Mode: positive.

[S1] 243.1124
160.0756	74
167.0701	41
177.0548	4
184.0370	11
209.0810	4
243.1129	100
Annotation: Ion C14H15N2O2+, likely [M+H]+ of C14H14N2O2; structure open. It comes off at 8.5 min.
Annotated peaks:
  243.1129: C14H15N2O2+ (precursor)
  160.0756: C10H10NO+ loss of C4H5NO

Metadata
The study covers: Aspergillaceae sp., Meruliaceae sp.
Acquired on: Q Exactive Plus
Preparation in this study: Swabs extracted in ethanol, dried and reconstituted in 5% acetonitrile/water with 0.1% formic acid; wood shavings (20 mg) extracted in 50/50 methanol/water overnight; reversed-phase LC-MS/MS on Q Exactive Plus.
Material: unwetted wood shavings
Extract: 50/50 methanol/water
Title: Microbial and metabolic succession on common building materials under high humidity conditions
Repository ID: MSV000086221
